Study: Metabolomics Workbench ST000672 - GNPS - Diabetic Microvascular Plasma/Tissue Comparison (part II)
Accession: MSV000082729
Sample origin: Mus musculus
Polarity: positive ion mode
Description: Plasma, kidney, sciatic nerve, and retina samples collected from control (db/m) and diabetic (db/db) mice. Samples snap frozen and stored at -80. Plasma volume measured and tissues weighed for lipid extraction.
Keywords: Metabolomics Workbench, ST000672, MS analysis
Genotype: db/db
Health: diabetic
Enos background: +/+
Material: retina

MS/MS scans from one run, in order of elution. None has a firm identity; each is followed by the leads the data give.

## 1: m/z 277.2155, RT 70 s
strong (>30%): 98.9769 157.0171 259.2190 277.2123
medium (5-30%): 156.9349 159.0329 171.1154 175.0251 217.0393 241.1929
No confident formula. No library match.

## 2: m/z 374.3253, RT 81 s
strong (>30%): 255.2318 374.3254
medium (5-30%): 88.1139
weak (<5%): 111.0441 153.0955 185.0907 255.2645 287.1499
Candidate ion formulas, none certain: C21H44NO4+, score 0.20. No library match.

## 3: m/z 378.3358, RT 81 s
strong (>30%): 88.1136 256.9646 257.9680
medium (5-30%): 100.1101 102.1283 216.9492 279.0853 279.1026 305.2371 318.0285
Low-mass fragments fit 102.1283 C6H16N+. No confident formula. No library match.

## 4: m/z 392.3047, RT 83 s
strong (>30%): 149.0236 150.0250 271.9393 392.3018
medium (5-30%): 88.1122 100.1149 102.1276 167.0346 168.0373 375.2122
Low-mass fragments fit 102.1276 C6H16N+, 88.1122 C5H14N+. No confident formula. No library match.

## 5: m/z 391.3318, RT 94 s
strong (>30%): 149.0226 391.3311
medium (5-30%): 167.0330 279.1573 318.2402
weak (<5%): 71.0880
Ion formula probably C29H43+. This spectrum alone may not be enough to confirm it. Some main peaks are unassigned, so the spectrum may be mixed.

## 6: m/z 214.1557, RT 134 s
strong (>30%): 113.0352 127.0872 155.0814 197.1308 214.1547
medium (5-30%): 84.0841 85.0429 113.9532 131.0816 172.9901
Ion formula probably C10H20N3O2+. This scan alone may not settle the call.

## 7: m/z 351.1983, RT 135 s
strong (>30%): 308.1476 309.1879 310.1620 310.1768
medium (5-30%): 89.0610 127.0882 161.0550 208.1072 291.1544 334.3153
Losses from the precursor: C2H2O to 309.1879. Low-mass fragments fit 89.0610 C4H9O2+. Commonly read as 89.0610 (polyethylene glycol unit), though other structures fit. No confident formula. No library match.

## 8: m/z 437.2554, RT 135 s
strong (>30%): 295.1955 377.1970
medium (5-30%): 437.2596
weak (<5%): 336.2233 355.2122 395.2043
Ion formula probably C25H33N4O3+. Estimated probability 0.62.
Fragment ions: 295.1955 = C20H25NO+•; 377.1970 = C22H25N4O2+; 437.2596 = C25H33N4O3+ precursor

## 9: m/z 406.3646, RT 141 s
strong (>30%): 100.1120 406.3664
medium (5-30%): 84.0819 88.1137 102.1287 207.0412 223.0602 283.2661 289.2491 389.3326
Low-mass fragments fit 102.1287 C6H16N+, 100.1120 C6H14N+, 84.0819 C5H10N+. No confident formula. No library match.

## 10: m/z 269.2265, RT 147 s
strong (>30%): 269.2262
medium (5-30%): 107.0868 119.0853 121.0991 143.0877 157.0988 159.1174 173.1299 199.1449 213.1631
Composition C20H29+; not identified further.

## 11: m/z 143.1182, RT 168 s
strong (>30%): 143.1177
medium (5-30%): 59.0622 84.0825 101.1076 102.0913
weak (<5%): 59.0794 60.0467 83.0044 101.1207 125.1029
Composition C7H15N2O+; not identified further.

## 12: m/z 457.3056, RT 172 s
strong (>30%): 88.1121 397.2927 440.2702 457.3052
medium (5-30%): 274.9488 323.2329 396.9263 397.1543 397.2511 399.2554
Low-mass fragments fit 88.1121 C5H14N+. No confident formula. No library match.

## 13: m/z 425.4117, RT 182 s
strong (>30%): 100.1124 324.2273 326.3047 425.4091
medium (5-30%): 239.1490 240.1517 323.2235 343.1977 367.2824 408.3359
Low-mass fragments fit 100.1124 C6H14N+. No confident formula. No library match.

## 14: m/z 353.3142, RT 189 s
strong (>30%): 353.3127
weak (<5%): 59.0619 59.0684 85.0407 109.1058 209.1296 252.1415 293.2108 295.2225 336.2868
Losses from the precursor: NH3 to 336.2868. Low-mass fragments fit 85.0407 C3H5N2O+. No confident formula. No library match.

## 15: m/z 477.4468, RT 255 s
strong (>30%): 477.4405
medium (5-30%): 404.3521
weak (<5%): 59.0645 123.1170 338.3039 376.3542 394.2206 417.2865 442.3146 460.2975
Low-mass fragments fit 123.1170 C9H15+. No confident formula. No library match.
